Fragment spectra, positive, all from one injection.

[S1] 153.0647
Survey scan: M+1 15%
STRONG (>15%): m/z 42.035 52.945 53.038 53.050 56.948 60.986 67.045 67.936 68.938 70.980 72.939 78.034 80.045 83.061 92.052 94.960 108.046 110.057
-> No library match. No formula scored well. Neutral losses: C2H5NO2 to 78.034. Small ions: 83.061 C4H7N2+, 78.034 C5H4N+, 53.038 C4H5+. tR 137 s. CE 30.

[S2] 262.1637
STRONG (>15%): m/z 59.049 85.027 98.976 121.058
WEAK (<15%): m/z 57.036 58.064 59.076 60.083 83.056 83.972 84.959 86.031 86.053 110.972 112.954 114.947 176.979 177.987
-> Composition C12H24NO5+; not identified further. tR 158 s. CE 30.

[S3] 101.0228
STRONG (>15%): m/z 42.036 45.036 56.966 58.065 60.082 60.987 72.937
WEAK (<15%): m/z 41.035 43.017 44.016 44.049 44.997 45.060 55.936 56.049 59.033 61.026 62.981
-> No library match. No formula scored well. tR 114 s. CE 30.

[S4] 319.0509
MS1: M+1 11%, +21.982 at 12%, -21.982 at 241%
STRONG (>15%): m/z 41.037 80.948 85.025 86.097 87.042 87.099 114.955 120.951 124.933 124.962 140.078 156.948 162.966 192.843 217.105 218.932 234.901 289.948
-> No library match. No formula scored well. Small ions: 86.097 C5H12N+. tR 129 s. CE 30.

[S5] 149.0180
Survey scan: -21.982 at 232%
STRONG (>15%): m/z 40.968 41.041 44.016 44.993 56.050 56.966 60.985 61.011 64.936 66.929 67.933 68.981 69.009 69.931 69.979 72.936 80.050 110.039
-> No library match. No formula scored well. Small ions: 69.009 C2HN2O+. tR 120 s. CE 30.

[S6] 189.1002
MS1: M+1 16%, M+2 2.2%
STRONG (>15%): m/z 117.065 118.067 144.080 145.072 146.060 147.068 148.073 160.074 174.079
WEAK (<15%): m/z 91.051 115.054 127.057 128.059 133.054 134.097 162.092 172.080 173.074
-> Probably not a sample metabolite as such: calcium adduct ion, CaC5H17N4O+. tR 187 s. CE 30.

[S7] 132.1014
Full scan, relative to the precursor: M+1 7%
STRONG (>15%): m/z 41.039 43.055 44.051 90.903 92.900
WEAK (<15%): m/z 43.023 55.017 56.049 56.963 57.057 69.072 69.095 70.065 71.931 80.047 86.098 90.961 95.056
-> Ion formula probably C6H14NO2+. The call may need more than this one scan. tR 142 s. CE 30.

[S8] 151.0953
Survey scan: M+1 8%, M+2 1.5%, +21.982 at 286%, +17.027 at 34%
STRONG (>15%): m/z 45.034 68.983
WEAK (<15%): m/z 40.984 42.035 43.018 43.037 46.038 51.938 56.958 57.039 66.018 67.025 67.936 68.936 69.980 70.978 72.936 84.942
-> Composition C6H15O4+; not identified further. A better scan would help confirm this. tR 156 s. CE 30.
Peak assignments: 43.018 C2H3O+; 45.034 C2H5O+
Structure candidates for C6H14O4 [M+H]+, most likely first: Triethylene glycol, OCCOCCOCCO (0.13); 2,4-dimethoxybutane-1,3-diol, COCC(O)C(CO)OC (0.06); not listed (0.81)

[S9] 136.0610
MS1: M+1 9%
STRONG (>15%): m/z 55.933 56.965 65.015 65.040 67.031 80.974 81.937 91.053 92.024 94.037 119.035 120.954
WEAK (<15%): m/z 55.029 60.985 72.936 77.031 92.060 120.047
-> Composition C5H6N5+; not identified further. Some main peaks are unassigned, so the spectrum may be mixed. tR 117 s. CE 30.

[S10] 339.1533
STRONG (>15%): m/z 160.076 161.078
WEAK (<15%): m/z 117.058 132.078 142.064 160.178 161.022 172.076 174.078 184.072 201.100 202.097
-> C16H23N2O6+; most likely C16H22N2O6 as [M+H]+. No structure assigned. tR 176 s. CE 30.
Peak assignments: 160.076 C10H10NO+; 172.076 C11H10NO+
Structure candidates for C16H22N2O6 [M+H]+, most likely first: OCC1OC(NCCc2c[nH]c3ccc(O)cc23)C(O)C(O)C1O (in silico) (0.08); O=CC(NCCc1c[nH]c2ccc(O)cc12)C(O)C(O)C(O)CO (in silico) (0.06); Desoxyfructo-serotonin, O=C(CNCCc1c[nH]c2ccc(O)cc12)C(O)C(O)C(O)CO (0.03); not listed (0.83)

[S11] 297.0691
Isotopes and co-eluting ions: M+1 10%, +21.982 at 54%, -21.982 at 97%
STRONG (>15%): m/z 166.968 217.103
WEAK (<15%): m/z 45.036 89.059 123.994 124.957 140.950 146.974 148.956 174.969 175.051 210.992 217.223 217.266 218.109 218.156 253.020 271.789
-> Ion formula probably C8H19NaO8P+. Another ion of the same compound would help confirm this. tR 126 s. CE 30.

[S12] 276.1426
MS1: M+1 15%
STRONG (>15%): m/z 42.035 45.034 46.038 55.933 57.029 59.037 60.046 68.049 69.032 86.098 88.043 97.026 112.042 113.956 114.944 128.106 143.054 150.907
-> Composition C12H22NO6+; not identified further. Another ion of the same compound would help confirm this. Some main peaks are unassigned, so the spectrum may be mixed. tR 124 s. CE 30.

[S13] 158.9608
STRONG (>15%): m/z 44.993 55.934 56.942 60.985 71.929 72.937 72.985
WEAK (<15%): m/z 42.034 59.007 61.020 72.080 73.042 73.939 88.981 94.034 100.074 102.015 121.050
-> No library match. No formula scored well. Neutral losses: H3PO4 to 60.985. tR 206 s. CE 30.

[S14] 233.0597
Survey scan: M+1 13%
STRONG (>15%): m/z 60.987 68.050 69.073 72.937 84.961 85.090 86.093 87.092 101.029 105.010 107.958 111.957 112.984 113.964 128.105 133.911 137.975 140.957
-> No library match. No formula scored well. Small ions: 87.092 C4H11N2+, 68.050 C4H6N+. tR 118 s. CE 30.

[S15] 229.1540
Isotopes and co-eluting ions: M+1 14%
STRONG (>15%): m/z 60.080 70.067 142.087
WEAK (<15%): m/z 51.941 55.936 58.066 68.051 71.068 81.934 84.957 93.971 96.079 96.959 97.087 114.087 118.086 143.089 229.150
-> Composition C11H21N2O3+; not identified further. tR 141 s. CE 30.

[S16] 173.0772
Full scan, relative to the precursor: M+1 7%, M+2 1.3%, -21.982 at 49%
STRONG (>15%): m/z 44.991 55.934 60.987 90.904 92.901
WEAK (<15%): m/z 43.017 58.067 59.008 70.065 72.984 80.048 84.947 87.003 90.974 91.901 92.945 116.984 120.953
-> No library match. No formula scored well. tR 154 s. CE 30.

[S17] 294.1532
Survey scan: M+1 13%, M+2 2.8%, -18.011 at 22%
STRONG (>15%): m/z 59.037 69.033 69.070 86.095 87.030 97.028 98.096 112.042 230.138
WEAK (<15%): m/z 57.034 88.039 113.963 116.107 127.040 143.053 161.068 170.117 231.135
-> Composition C12H24NO7+; not identified further. A better scan would help confirm this. tR 116 s. CE 30.

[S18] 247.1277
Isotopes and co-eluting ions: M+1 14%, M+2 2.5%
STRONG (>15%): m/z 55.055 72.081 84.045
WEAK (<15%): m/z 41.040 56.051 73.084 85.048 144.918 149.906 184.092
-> Tentatively gamma-glutamylvaline, CC(C)C(NC(=O)CCC(N)C(=O)O)C(=O)O (C10H18N2O5, [M+H]+). A better scan would help confirm this. tR 197 s. CE 30.
Peak assignments: 55.055 C4H7+; 72.081 C4H10N+; 84.045 C4H6NO+
Structure candidates for C10H18N2O5 [M+H]+, most likely first: gamma-glutamylvaline, CC(C)C(NC(=O)CCC(N)C(=O)O)C(=O)O (0.64); not listed (0.36)

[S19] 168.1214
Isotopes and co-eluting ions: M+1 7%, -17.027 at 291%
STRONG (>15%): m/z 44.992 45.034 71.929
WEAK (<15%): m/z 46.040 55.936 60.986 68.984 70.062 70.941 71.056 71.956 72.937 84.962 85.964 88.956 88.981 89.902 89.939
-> Tentatively Triethylene glycol, OCCOCCOCCO (C6H14O4, [M+NH4]+). Another ion of the same compound would help confirm this. tR 157 s. CE 30.
Peak assignments: 45.034 C2H5O+

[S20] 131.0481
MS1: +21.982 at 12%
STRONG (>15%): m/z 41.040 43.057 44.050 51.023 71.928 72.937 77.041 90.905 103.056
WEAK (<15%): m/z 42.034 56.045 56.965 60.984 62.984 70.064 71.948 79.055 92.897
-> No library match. No formula scored well. Small ions: 51.023 C4H3+. tR 213 s. CE 30.

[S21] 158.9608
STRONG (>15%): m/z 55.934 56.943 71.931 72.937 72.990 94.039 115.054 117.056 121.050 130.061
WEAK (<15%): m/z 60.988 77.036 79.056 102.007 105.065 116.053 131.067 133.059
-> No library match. No formula scored well. tR 174 s. CE 30.

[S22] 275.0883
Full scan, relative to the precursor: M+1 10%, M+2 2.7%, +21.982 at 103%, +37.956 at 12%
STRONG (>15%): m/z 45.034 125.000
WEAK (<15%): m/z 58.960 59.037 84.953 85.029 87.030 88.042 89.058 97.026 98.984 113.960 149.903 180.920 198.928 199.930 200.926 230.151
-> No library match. No formula scored well. Small ions: 85.029 C4H5O2+, 45.034 C2H5O+. tR 127 s. CE 30.

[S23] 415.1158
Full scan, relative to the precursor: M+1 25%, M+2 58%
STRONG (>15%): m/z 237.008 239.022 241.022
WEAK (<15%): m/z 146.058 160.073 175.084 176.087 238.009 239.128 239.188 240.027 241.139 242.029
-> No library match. Ranked ion formulas (unconfirmed): C17H23N2O8S+ (85% of fragment height). tR 164 s. CE 30.

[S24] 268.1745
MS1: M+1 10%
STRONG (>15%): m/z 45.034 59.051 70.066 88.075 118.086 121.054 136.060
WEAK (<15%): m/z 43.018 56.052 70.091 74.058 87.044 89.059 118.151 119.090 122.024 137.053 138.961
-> Ion formula probably C11H26NO6+. tR 152 s. CE 30.
Peak assignments: 43.018 C2H3O+; 45.034 C2H5O+; 70.066 C4H8N+; 87.044 C4H7O2+; 88.075 C4H10NO+; 89.059 C4H9O2+; 118.086 C5H12NO2+; 136.060 C4H10NO4+
Structure candidates for C11H25NO6 [M+H]+, most likely first: OCCNCCOCOCCOCCOCCO (0.16); not listed (0.84)

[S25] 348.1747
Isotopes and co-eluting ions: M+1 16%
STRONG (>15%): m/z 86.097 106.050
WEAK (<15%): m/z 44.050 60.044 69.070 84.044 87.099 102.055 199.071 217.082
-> Tentatively Ile-Glu-Ser, CCC(C)C(N)C(=O)NC(CCC(=O)O)C(=O)NC(CO)C(=O)O or a related isomer (C14H25N3O7, [M+H]+). tR 139 s. CE 30.
Peak assignments: 69.070 C5H9+; 84.044 C4H6NO+; 86.097 C5H12N+; 102.055 C4H8NO2+; 106.050 C3H8NO3+; 217.082 C8H13N2O5+
Structure candidates for C14H25N3O7 [M+H]+, most likely first: Ile-Glu-Ser, CCC(C)C(N)C(=O)NC(CCC(=O)O)C(=O)NC(CO)C(=O)O (0.55); Leu-Glu-Ser, CC(C)CC(N)C(=O)NC(CCC(=O)O)C(=O)NC(CO)C(=O)O (0.05); not listed (0.40)

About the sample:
Instrument: Agilent 6530 QTOF
Study design: Male mice were fed a low-fat diet, a high-fat diet, or a high-fat diet followed by reversal to low-fat diet. Serum metabolomes and lipidomes were profiled to test whether obesity and weight loss cause reversible metabolic changes.
Method: metabolomics, positive mode, reversed phase C18, Agilent 6530 QTOF
Run type: pooled QC
Sample metadata: material: Blood (serum); chromatography: Reversed phase; Agilent ZORBAX Eclipse Plus C18 (50 x 2.1mm,1.8um)
Project: A multi-omic census reveals obesity-associated microRNA miR-let-7 as novel instigator of adipose mitochondrial dysfunction and of intergenerational metabolic decline.
